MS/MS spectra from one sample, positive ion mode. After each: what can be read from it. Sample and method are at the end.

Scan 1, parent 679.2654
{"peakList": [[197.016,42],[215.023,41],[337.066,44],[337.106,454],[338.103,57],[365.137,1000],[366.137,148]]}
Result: Candidate ion formulas, none certain: C27H43N4O16+ (score 0.13, explains 81%). RT 1.6 min.

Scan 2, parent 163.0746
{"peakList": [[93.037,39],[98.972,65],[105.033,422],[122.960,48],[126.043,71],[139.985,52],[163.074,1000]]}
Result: Candidate ion formulas, none certain: C10H11O2+ (score 0.40, explains 36%). RT 2.7 min.

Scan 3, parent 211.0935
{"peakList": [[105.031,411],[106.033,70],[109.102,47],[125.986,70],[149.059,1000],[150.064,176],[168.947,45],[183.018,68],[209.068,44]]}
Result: Best ion formula, uncertain: C9H16NaO4+. A better scan would help confirm this. RT 1.8 min.

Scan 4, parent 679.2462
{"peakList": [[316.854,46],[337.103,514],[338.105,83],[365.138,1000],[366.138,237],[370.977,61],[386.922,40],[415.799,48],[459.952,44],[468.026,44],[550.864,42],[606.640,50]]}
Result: Best ion formula, uncertain: C35H35N8O5S+. A better scan would help confirm this. RT 1.5 min.
Chance of each structure for C35H34N8O5S [M+H]+: 0.19 [C-]#[N+]C(=Cc1cc2c(s1)-c1ccc(N(C)CCOC(=O)NCc3ccc(COc4nc(N)nc5nc[nH]c45)cc3)cc1C2(C)C)C(=O)OC | 0.07 COC(=O)C(C#N)=Cc1cc2c(s1)-c1ccc(N(C)CCOC(=O)NCc3ccc(COc4nc(N)nc5nc[nH]c45)cc3)cc1C2(C)C | 0.74 other

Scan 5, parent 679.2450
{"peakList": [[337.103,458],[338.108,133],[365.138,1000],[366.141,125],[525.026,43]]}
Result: Best ion formula, uncertain: C35H35N8O5S+. A better scan would help confirm this. RT 1.2 min.
Chance of each structure for C35H34N8O5S [M+H]+: 0.20 [C-]#[N+]C(=Cc1cc2c(s1)-c1ccc(N(C)CCOC(=O)NCc3ccc(COc4nc(N)nc5nc[nH]c45)cc3)cc1C2(C)C)C(=O)OC | 0.09 COC(=O)C(C#N)=Cc1cc2c(s1)-c1ccc(N(C)CCOC(=O)NCc3ccc(COc4nc(N)nc5nc[nH]c45)cc3)cc1C2(C)C | 0.71 other

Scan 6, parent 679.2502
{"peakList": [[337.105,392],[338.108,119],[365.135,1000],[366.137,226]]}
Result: Best ion formula, uncertain: C38H40NaO10+. Another ion of the same compound would help confirm this. RT 2.9 min.
Assigned peaks: 365.135: C20H22NaO5+

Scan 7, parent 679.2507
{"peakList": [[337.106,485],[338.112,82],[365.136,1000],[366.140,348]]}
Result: Best ion formula, uncertain: C38H40NaO10+. Another ion of the same compound would help confirm this. RT 3.1 min.

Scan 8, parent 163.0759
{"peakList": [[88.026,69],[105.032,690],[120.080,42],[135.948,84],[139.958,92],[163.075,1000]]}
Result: Best ion formula, uncertain: C10H11O2+. RT 0.5 min.

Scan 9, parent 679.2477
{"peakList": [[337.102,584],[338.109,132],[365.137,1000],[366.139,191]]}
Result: Best ion formula, uncertain: C35H35N8O5S+. A better scan would help confirm this. RT 2.8 min.
Chance of each structure for C35H34N8O5S [M+H]+: 0.11 [C-]#[N+]C(=Cc1cc2c(s1)-c1ccc(N(C)CCOC(=O)NCc3ccc(COc4nc(N)nc5nc[nH]c45)cc3)cc1C2(C)C)C(=O)OC | 0.06 COC(=O)C(C#N)=Cc1cc2c(s1)-c1ccc(N(C)CCOC(=O)NCc3ccc(COc4nc(N)nc5nc[nH]c45)cc3)cc1C2(C)C | 0.83 other

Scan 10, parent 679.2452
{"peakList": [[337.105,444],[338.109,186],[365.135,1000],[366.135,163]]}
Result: Best ion formula, uncertain: C35H35N8O5S+. A better scan would help confirm this. RT 1.8 min.
Chance of each structure for C35H34N8O5S [M+H]+: 0.19 [C-]#[N+]C(=Cc1cc2c(s1)-c1ccc(N(C)CCOC(=O)NCc3ccc(COc4nc(N)nc5nc[nH]c45)cc3)cc1C2(C)C)C(=O)OC | 0.10 COC(=O)C(C#N)=Cc1cc2c(s1)-c1ccc(N(C)CCOC(=O)NCc3ccc(COc4nc(N)nc5nc[nH]c45)cc3)cc1C2(C)C | 0.71 other

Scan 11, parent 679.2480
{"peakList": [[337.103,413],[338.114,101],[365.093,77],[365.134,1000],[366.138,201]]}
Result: Best ion formula, uncertain: C35H35N8O5S+. A better scan would help confirm this. RT 1.1 min.
Chance of each structure for C35H34N8O5S [M+H]+: 0.19 [C-]#[N+]C(=Cc1cc2c(s1)-c1ccc(N(C)CCOC(=O)NCc3ccc(COc4nc(N)nc5nc[nH]c45)cc3)cc1C2(C)C)C(=O)OC | 0.11 COC(=O)C(C#N)=Cc1cc2c(s1)-c1ccc(N(C)CCOC(=O)NCc3ccc(COc4nc(N)nc5nc[nH]c45)cc3)cc1C2(C)C | 0.70 other

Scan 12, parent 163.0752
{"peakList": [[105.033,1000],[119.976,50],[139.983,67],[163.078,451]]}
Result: Likely formula C10H10O2 ([M+H]+, ion C10H11O2+). RT 2.3 min.
Chance of each structure for C10H10O2 [M+H]+: 0.34 Allyl benzoate, C=CCOC(=O)c1ccccc1 | 0.09 Benzoylacetone, CC(=O)CC(=O)c1ccccc1 | 0.57 other
Assigned peaks: 105.033: C7H5O+ loss of C3H6O

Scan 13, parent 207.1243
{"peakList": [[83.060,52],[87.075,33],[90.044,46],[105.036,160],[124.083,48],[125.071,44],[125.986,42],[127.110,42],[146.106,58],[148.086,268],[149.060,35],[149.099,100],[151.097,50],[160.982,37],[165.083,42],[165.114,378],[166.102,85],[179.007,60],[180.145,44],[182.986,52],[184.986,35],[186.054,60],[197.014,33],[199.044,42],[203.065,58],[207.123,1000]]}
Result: Likely formula C10H14N4O ([M+H]+, ion C10H15N4O+). RT 3.1 min.

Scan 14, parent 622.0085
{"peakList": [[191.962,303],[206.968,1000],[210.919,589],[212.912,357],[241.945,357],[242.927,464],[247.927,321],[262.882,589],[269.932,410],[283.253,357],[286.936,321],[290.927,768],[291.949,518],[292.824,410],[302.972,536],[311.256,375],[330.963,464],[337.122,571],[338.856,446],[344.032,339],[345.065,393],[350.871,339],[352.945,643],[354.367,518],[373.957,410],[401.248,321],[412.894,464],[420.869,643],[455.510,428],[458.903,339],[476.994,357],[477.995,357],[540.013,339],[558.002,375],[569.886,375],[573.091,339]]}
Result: Likely inorganic or metal-containing ion. RT 1.4 min.

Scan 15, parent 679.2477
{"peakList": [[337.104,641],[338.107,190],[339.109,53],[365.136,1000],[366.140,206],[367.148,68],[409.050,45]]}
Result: Best ion formula, uncertain: C35H35N8O5S+. A better scan would help confirm this. RT 2.8 min.
Chance of each structure for C35H34N8O5S [M+H]+: 0.11 [C-]#[N+]C(=Cc1cc2c(s1)-c1ccc(N(C)CCOC(=O)NCc3ccc(COc4nc(N)nc5nc[nH]c45)cc3)cc1C2(C)C)C(=O)OC | 0.06 COC(=O)C(C#N)=Cc1cc2c(s1)-c1ccc(N(C)CCOC(=O)NCc3ccc(COc4nc(N)nc5nc[nH]c45)cc3)cc1C2(C)C | 0.83 other

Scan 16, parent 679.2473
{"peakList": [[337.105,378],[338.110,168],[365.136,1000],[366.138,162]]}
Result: Best ion formula, uncertain: C35H35N8O5S+. A better scan would help confirm this. RT 3.1 min.
Chance of each structure for C35H34N8O5S [M+H]+: 0.11 [C-]#[N+]C(=Cc1cc2c(s1)-c1ccc(N(C)CCOC(=O)NCc3ccc(COc4nc(N)nc5nc[nH]c45)cc3)cc1C2(C)C)C(=O)OC | 0.06 COC(=O)C(C#N)=Cc1cc2c(s1)-c1ccc(N(C)CCOC(=O)NCc3ccc(COc4nc(N)nc5nc[nH]c45)cc3)cc1C2(C)C | 0.83 other

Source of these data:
Acquired on: maXis
Run type: blank
Dataset: Danone fermentation study
